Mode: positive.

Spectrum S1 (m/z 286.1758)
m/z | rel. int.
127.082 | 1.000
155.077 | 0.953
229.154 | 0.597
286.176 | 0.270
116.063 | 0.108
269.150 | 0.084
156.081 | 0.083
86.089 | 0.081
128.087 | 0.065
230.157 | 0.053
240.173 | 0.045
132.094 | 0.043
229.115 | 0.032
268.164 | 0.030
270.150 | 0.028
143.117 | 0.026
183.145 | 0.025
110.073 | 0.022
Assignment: Ion formula C13H24N3O4+; adduct and structure open. A better scan would help confirm this. Some main peaks are unassigned, so the spectrum may be mixed. Retention time: 0.9 min.

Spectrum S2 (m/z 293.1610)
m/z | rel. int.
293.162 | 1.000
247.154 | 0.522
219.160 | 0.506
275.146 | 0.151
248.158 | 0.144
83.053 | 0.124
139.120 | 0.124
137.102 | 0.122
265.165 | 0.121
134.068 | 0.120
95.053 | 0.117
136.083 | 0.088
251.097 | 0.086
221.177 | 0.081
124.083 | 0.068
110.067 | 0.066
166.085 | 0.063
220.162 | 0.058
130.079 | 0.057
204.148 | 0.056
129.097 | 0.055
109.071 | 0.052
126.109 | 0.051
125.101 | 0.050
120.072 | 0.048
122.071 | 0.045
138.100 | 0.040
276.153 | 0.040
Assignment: Ion formula C14H21N4O3+; adduct and structure open. Likely class: Carboxylic acids and derivatives. A better scan would help confirm this. (p = 0.95). Retention time: 0.9 min.
Assigned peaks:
122.071 C6H8N3+
166.085 C9H12NO2+
204.148 C12H18N3+
219.160 C12H19N4+
221.177 C12H21N4+
247.154 C13H19N4O+
265.165 C13H21N4O2+
293.162 precursor

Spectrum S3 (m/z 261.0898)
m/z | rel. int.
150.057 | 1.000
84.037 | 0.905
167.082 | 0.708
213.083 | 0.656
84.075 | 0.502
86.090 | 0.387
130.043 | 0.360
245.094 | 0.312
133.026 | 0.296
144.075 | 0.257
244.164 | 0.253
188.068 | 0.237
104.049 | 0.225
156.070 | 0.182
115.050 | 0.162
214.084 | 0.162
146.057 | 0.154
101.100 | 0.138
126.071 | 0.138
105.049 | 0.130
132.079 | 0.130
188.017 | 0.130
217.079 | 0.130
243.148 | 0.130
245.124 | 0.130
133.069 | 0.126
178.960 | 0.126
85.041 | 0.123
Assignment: [M+H]+ of C10H16N2O4S; a weak lead is PyroGlu-Met, CSCCC(NC(=O)C1CCC(=O)N1)C(=O)O or something close to it. Retention time: 1.0 min.

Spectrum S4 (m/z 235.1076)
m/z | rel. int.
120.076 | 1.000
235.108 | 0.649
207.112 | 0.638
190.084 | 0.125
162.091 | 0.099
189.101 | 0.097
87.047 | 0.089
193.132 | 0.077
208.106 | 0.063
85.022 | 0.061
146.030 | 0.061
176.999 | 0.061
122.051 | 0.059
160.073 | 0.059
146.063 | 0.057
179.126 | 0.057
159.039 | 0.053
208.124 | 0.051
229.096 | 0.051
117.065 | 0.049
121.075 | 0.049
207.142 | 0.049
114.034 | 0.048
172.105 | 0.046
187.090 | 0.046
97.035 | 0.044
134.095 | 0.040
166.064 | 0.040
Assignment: Ion C12H15N2O3+, likely [M+H]+ of C12H14N2O3; structure open. Retention time: 1.0 min.

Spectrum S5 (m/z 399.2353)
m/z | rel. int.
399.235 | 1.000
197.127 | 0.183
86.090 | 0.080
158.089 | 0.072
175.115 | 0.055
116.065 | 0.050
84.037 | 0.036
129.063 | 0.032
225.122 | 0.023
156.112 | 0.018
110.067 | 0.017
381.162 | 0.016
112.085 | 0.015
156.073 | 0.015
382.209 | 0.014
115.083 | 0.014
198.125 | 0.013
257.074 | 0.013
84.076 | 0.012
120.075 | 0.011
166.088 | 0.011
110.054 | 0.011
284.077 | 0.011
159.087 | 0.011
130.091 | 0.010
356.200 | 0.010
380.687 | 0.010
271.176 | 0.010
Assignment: Tentative composition C17H31N6O5+. Retention time: 0.8 min.

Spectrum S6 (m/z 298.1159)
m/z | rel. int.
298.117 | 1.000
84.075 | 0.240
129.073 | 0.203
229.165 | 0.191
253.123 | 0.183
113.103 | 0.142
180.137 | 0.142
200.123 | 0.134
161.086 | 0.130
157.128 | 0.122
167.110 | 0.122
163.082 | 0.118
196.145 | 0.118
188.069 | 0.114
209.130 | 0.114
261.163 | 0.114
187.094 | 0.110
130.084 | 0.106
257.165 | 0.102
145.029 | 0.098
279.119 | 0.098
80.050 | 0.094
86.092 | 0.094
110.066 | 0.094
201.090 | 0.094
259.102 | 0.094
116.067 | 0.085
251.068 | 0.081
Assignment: Ion formula C14H17N3NaO3+; adduct and structure open. This ion alone may not settle the call. Some main peaks are unassigned, so the spectrum may be mixed. Retention time: 1.2 min.

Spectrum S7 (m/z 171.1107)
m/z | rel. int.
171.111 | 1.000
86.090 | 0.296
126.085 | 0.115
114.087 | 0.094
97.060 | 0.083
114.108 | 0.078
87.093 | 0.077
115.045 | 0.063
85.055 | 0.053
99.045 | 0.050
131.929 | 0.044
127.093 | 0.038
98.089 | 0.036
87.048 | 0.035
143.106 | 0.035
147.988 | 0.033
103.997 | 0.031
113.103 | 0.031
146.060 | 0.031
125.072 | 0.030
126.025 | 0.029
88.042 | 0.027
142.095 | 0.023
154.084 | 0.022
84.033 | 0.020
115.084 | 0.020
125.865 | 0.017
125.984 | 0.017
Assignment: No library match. No confident formula. By mass alone: 125.072 C6H9N2O+. Retention time: 1.0 min.

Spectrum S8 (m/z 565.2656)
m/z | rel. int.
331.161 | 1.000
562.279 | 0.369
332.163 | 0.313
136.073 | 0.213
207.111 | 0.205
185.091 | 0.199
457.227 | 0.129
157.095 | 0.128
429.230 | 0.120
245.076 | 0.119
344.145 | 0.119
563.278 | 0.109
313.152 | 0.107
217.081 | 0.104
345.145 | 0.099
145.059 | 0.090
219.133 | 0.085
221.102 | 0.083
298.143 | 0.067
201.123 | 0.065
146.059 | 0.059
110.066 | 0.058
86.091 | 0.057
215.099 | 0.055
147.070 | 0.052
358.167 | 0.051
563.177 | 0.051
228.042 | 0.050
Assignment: Tentative composition C25H37N6O9+. A better scan would help confirm this. (p = 0.70). Retention time: 1.0 min.
Assigned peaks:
146.059 C9H8NO+
185.091 C8H13N2O3+
201.123 C9H17N2O3+
215.099 C4H15N4O6+
298.143 C18H20NO3+
331.161 C13H23N4O6+
344.145 C14H22N3O7+
345.145 C18H21N2O5+
457.227 C20H33N4O8+

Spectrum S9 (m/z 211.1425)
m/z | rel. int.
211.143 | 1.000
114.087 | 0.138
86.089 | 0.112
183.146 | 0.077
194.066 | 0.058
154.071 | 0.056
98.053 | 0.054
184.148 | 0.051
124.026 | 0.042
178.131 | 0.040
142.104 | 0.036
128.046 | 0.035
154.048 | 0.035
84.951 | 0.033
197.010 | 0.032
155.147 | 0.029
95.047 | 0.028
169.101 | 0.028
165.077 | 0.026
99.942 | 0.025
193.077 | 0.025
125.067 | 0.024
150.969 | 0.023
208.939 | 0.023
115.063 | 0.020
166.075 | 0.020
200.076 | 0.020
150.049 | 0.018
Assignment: Tentative composition C11H19N2O2+. A better scan would help confirm this. Retention time: 1.1 min.

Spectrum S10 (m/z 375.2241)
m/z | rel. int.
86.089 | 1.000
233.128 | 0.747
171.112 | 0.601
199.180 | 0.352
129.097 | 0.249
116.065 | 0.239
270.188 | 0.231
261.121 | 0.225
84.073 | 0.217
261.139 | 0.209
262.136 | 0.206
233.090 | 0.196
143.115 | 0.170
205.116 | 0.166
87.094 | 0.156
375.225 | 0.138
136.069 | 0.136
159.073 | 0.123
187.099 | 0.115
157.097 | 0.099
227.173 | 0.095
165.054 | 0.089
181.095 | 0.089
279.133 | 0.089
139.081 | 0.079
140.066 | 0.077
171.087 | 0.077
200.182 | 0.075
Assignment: Ion formula C16H31N4O6+; adduct and structure open. A better scan would help confirm this. Retention time: 1.1 min.

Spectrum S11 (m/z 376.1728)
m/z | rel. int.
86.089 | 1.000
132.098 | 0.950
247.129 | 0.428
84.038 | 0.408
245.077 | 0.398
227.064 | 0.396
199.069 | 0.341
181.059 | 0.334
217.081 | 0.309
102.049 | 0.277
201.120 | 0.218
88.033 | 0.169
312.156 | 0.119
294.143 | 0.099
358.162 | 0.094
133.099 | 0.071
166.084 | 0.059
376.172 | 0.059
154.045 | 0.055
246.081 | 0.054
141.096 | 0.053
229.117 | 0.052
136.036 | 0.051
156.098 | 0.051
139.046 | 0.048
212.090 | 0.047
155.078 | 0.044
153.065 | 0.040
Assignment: Ion C15H26N3O8+, likely [M+H]+ of C15H25N3O8; structure open. Retention time: 0.8 min.

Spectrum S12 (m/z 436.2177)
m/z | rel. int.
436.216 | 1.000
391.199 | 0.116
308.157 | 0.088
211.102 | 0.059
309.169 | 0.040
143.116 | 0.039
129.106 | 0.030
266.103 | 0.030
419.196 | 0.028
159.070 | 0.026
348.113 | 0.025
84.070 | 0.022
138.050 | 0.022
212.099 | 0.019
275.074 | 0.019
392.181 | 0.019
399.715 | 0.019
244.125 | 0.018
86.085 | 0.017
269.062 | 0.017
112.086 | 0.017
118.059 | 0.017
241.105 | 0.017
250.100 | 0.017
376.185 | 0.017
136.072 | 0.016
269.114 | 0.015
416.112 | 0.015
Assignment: Tentative composition C18H31N5NaO6+. A better scan would help confirm this. (p = 0.79). Retention time: 1.1 min.
Assigned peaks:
112.086 C5H10N3+
211.102 C5H15N4O5+
250.100 C6H17N3NaO6+
266.103 C13H16NO5+
275.074 C10H12N4NaO4+
376.185 C17H27N3NaO5+
392.181 C17H27N3NaO6+
436.216 precursor

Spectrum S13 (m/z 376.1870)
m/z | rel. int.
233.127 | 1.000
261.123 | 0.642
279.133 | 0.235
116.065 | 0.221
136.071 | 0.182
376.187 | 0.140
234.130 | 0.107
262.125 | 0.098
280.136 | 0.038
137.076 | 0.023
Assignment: Likely Pro-Tyr-Pro, O=C(NC(Cc1ccc(O)cc1)C(=O)N1CCCC1C(=O)O)C1CCCN1 or a close isomer (C19H25N3O5, [M+H]+). (p = 0.74). Retention time: 1.2 min.
Chance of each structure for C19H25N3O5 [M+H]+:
Pro-Tyr-Pro, O=C(NC(Cc1ccc(O)cc1)C(=O)N1CCCC1C(=O)O)C1CCCN1 0.74
none of these 0.26
Assigned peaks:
136.071 C3H10N3O3+
233.127 C13H17N2O2+
261.123 C14H17N2O3+
279.133 C14H19N2O4+
376.187 precursor

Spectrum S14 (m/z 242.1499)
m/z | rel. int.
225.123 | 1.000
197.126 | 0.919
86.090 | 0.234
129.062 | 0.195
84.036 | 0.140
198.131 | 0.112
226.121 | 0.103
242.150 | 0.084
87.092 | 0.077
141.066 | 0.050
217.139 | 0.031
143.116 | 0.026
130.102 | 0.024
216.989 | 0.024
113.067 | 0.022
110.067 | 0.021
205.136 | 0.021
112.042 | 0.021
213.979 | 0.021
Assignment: [M+H]+ of C11H19N3O3; a weak lead is CC(C)CC1NC(=O)C(CCC(N)=O)NC1=O or something close to it. Likely class: Carboxylic acids and derivatives. A better scan would help confirm this. (p = 0.63). Retention time: 1.0 min.
Chance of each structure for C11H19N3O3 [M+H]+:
CC(C)CC1NC(=O)C(CCC(N)=O)NC1=O 0.63
none of these 0.37
Assigned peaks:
141.066 C6H9N2O2+
197.126 C10H17N2O2+
225.123 C11H17N2O3+
242.150 precursor

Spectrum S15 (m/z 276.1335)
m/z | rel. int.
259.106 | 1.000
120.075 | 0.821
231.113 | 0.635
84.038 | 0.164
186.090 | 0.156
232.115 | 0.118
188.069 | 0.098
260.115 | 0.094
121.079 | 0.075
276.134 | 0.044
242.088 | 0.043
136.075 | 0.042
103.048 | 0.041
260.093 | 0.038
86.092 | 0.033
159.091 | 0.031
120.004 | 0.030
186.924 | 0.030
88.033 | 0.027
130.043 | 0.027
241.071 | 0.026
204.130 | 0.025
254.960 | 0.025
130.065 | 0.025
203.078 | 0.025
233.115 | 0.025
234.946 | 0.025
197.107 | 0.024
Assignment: Tentative composition C14H18N3O3+. (p = 0.54). Retention time: 1.2 min.
Chance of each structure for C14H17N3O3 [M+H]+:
Cyclo(S-Phe-S-Gln), NC(=O)CCC1NC(=O)C(Cc2ccccc2)NC1=O 0.45
none of these 0.55
Assigned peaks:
136.075 C8H10NO+
186.090 C12H12NO+
188.069 C11H10NO2+
231.113 C13H15N2O2+
259.106 C14H15N2O3+
276.134 precursor

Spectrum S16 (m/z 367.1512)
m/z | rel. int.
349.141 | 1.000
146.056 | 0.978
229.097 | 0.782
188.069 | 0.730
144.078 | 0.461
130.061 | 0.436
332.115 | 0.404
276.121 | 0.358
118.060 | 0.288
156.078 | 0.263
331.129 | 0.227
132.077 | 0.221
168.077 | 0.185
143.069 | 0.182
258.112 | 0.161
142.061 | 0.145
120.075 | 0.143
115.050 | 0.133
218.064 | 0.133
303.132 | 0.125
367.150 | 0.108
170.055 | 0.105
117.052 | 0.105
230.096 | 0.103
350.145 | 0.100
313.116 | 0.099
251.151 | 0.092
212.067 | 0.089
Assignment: [M+H]+ of C17H22N2O7; best candidate, uncertain: 1-beta-D-Glucopyranosyl-L-tryptophan, NC(Cc1cn(C2OC(CO)C(O)C(O)C2O)c2ccccc12)C(=O)O. Likely class: Nucleoside and nucleotide analogues. (p = 0.68). Retention time: 0.8 min.
Chance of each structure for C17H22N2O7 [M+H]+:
1-beta-D-Glucopyranosyl-L-tryptophan, NC(Cc1cn(C2OC(CO)C(O)C(O)C2O)c2ccccc12)C(=O)O 0.68
Tryptophan 2-C-mannoside, NC(Cc1c(C2OC(CO)C(O)C(O)C2O)[nH]c2ccccc12)C(=O)O 0.09
none of these 0.23
Assigned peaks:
115.050 C4H7N2O2+
143.069 C7H11O3+
168.077 C9H12O3+•
188.069 C11H10NO2+
218.064 C8H12NO6+
229.097 C13H13N2O2+
258.112 C15H16NO3+
276.121 C15H18NO4+
303.132 C16H19N2O4+
313.116 C17H17N2O4+
331.129 C17H19N2O5+
349.141 C17H21N2O6+
367.150 precursor

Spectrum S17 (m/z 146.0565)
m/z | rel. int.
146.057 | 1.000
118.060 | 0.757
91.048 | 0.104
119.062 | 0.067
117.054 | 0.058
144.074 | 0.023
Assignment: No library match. Formula candidates: C4H8N3O3+ 0.09. Precursor loses CO to 118.060. By mass alone: 117.054 C5H9O3+. Retention time: 0.8 min.

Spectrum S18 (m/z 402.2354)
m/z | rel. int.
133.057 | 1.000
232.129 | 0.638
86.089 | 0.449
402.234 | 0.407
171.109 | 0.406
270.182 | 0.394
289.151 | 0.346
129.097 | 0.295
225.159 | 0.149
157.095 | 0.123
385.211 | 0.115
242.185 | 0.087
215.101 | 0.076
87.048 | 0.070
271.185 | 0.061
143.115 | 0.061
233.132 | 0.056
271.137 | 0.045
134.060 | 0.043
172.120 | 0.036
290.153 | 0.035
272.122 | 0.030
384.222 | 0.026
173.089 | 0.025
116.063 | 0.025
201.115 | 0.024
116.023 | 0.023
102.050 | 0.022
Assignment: Ion C17H32N5O6+, likely [M+H]+ of C17H31N5O6; structure open. Retention time: 1.0 min.

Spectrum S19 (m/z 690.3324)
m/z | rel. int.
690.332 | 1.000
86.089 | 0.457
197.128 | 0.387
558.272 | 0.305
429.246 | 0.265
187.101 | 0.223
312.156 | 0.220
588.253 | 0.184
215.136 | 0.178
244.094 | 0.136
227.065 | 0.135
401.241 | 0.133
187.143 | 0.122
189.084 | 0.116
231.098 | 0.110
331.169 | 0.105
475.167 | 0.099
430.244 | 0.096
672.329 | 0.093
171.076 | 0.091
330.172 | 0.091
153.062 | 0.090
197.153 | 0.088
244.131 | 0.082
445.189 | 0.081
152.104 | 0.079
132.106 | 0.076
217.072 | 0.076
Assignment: Ion C28H48N7O13+, likely [M+H]+ of C28H47N7O13; structure open. A better scan would help confirm this. (p = 0.85). Retention time: 1.0 min.
Assigned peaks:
152.104 C7H12N4+•
171.076 C7H11N2O3+
187.143 C9H19N2O2+
197.128 C10H17N2O2+
197.153 C12H21O2+
217.072 C10H9N4O2+
227.065 C9H11N2O5+
401.241 C23H33N2O4+
475.167 C18H27N4O11+
690.332 precursor

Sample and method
Species named by the depositors: Homo sapiens
Acquired on: maXis
Study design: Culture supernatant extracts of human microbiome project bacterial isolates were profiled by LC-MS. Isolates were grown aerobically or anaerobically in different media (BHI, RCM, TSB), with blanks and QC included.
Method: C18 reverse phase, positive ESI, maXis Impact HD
Medium: tryptic soy broth
Strain: Staphylococcus epidermidis NIHLM070
Material: culture supernatant
Setting: aerobic
Extract: SPE, 100% methanol elution
Data set: HMP cultures full set
MassIVE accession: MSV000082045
